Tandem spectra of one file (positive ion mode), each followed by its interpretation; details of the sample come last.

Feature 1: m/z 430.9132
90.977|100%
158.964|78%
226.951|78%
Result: Reads as salt cluster ion (C6H6O12Na7+). Estimated probability 0.84. Retention time: 354 s.

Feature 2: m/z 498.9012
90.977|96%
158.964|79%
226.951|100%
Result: Reads as salt cluster ion (C7H3O10F6Na6+). Estimated probability 0.96. Retention time: 358 s.

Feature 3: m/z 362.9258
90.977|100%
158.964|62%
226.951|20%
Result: Reads as salt cluster ion (C5H5O10Na6+). Estimated probability 0.94. Retention time: 358 s.

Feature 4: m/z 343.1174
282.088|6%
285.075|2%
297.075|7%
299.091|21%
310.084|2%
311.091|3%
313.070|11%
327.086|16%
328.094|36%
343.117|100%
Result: C19H19O6+; most likely C19H18O6 as [M+H]+. No structure assigned. Likely class: Flavonoids. Estimated probability 0.98. Retention time: 359 s.
Chance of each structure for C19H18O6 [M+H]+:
zapotin, COc1cccc(OC)c1-c1cc(=O)c2c(OC)c(OC)ccc2o1 0.11
other 0.89
Assigned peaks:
343.117 precursor
328.094 C18H16O6+•
327.086 C18H15O6+
313.070 C17H13O6+
311.091 C18H15O5+
299.091 C17H15O5+
297.075 C17H13O5+
285.075 C16H13O5+
282.088 C17H14O4+•

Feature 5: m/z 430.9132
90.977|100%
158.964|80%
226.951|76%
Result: Reads as salt cluster ion (C6H6O12Na7+). Estimated probability 0.84. Retention time: 360 s.

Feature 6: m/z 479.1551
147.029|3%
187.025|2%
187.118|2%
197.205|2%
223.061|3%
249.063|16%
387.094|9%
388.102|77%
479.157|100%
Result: C27H24N2NaO5+; most likely C27H24N2O5 as [M+Na]+. No structure assigned. Estimated probability 0.86. Retention time: 364 s.
Assigned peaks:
479.157 precursor
388.102 C20H17N2NaO5+•
387.094 C20H16N2NaO5+
249.063 C13H10N2NaO2+

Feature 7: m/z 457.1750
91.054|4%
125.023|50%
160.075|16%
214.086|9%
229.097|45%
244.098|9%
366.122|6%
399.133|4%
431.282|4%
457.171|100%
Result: Not annotated. Retention time: 365 s.

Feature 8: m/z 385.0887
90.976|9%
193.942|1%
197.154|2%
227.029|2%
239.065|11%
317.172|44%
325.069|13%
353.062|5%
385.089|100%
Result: Ion formula C18H18NaO8+; adduct and structure open. This scan alone may not settle the call. Retention time: 365 s.

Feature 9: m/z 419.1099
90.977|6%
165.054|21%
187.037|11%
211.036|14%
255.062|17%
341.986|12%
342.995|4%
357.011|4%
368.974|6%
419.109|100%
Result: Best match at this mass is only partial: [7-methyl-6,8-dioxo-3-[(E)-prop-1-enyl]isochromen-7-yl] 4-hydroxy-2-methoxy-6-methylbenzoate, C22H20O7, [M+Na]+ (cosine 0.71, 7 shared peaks). Retention time: 365 s.

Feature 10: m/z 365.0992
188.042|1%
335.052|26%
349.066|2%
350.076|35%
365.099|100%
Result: Tentatively 6-Demethoxytangeretin, COc1ccc(-c2cc(=O)c3c(OC)cc(OC)c(OC)c3o2)cc1 or a related isomer (C19H18O6, [M+Na]+). Likely class: Flavonoids. Estimated probability 0.61. Retention time: 365 s.
Chance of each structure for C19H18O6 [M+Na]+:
Scutellarein tetramethyl ether, COc1ccc(-c2cc(=O)c3c(OC)c(OC)c(OC)cc3o2)cc1 0.30
6-Demethoxytangeretin, COc1ccc(-c2cc(=O)c3c(OC)cc(OC)c(OC)c3o2)cc1 0.07
other 0.63
Assigned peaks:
365.099 precursor
350.076 C18H15NaO6+•
335.052 C17H12NaO6+

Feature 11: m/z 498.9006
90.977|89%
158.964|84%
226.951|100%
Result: Reads as salt cluster ion (C7H3O10F6Na6+). Estimated probability 0.96. Retention time: 369 s.

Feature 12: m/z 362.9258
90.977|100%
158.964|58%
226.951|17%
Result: Reads as salt cluster ion (C5H5O10Na6+). Estimated probability 0.94. Retention time: 369 s.

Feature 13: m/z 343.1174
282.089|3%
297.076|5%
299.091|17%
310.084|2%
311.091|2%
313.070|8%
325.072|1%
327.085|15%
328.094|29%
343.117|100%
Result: C19H19O6+; most likely C19H18O6 as [M+H]+. No structure assigned. Likely class: Flavonoids. Estimated probability 0.97. Retention time: 370 s.
Chance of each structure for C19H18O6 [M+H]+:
zapotin, COc1cccc(OC)c1-c1cc(=O)c2c(OC)c(OC)ccc2o1 0.11
other 0.89
Assigned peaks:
343.117 precursor
328.094 C18H16O6+•
327.085 C18H15O6+
313.070 C17H13O6+
311.091 C18H15O5+
299.091 C17H15O5+
297.076 C17H13O5+
282.089 C17H14O4+•

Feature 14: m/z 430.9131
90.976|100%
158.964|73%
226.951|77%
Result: Reads as salt cluster ion (C6H6O12Na7+). Estimated probability 0.84. Retention time: 371 s.

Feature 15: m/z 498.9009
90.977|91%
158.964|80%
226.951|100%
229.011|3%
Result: Reads as salt cluster ion (C7H3O10F6Na6+). Estimated probability 0.96. Retention time: 374 s.

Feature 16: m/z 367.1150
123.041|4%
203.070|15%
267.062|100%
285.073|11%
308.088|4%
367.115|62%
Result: C19H20NaO6+; most likely C19H20O6 as [M+Na]+. No structure assigned. Likely class: Coumarins and derivatives. Estimated probability 0.96. Retention time: 381 s.
Chance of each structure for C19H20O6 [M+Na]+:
Lasepitin, CC=C(C)C(=O)OC1c2c(ccc3ccc(=O)oc23)OC(C)(C)C1O 0.23
Isolaserpitin, CC=C(C)C(=O)OC1C(O)c2c(ccc3ccc(=O)oc23)OC1(C)C 0.05
other 0.72
Assigned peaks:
367.115 precursor
285.073 C14H14NaO5+
267.062 C14H12NaO4+
203.070 C12H11O3+
123.041 C5H8NaO2+

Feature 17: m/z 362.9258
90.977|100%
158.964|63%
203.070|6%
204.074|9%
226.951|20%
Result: Reads as salt cluster ion (C5H5O10Na6+). Estimated probability 0.94. Retention time: 383 s.

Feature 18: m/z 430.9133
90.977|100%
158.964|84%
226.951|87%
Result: Reads as salt cluster ion (C6H6O12Na7+). Estimated probability 0.84. Retention time: 383 s.

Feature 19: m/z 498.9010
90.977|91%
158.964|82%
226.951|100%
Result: Reads as salt cluster ion (C7H3O10F6Na6+). Estimated probability 0.96. Retention time: 385 s.

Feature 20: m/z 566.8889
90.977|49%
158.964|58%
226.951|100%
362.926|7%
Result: Likely inorganic or metal-containing ion. Estimated probability 0.80. Retention time: 385 s.

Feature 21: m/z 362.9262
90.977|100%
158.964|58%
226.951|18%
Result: Reads as salt cluster ion (C5H5O10Na6+). Estimated probability 0.94. Retention time: 388 s.

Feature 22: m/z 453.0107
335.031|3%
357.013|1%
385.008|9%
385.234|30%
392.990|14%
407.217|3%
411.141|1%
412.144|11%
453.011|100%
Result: C18H16Cl2NaO8+; most likely C18H16Cl2O8 as [M+Na]+. No structure assigned. Retention time: 392 s.

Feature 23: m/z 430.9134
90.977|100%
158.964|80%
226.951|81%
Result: Reads as salt cluster ion (C6H6O12Na7+). Estimated probability 0.84. Retention time: 397 s.

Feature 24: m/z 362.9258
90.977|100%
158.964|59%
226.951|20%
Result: Reads as salt cluster ion (C5H5O10Na6+). Estimated probability 0.94. Retention time: 398 s.

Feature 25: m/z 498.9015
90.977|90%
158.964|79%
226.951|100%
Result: Reads as salt cluster ion (C7H3O10F6Na6+). Estimated probability 0.96. Retention time: 398 s.

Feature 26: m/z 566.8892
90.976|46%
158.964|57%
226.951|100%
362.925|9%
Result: Likely inorganic or metal-containing ion. Estimated probability 0.80. Retention time: 399 s.

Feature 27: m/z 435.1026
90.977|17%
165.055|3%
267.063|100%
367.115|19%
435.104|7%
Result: Candidate ion formulas, none certain: C15H25NaO11P+, score 0.71. If right, neutral C15H25O11P, [M+Na]+. Retention time: 403 s.

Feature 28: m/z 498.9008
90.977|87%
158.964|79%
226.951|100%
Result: Reads as salt cluster ion (C7H3O10F6Na6+). Estimated probability 0.96. Retention time: 403 s.

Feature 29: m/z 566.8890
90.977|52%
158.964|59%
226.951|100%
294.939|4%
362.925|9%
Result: Likely inorganic or metal-containing ion. Estimated probability 0.80. Retention time: 405 s.

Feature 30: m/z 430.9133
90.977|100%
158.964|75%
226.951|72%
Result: Reads as salt cluster ion (C6H6O12Na7+). Estimated probability 0.84. Retention time: 408 s.

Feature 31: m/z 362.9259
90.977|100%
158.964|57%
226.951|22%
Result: Reads as salt cluster ion (C5H5O10Na6+). Estimated probability 0.94. Retention time: 408 s.

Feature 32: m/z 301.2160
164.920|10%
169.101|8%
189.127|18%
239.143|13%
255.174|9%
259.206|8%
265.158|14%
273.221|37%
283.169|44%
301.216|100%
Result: Ion formula C20H29O2+; adduct and structure open. Estimated probability 1.00. Retention time: 417 s.
Assigned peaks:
301.216 precursor
273.221 C19H29O+
259.206 C18H27O+
255.174 C18H23O+
239.143 C17H19O+
189.127 C13H17O+
169.101 C13H13+

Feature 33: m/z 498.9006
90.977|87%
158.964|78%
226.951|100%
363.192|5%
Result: Reads as salt cluster ion (C7H3O10F6Na6+). Estimated probability 0.96. Retention time: 418 s.

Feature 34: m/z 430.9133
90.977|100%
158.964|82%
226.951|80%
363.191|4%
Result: Reads as salt cluster ion (C6H6O12Na7+). Estimated probability 0.84. Retention time: 418 s.

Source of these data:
Mass spectrometer: Q Exactive
Preparation in this study: NIH natural product mixture, reversed-phase LC-MS/MS on Q Exactive in data-dependent mode, positive mode, with post-column infusion of salt solution or water; triplicate injections.
Material: NIH natural product standard mixture
Treatment: post-column sodium acetate
Study: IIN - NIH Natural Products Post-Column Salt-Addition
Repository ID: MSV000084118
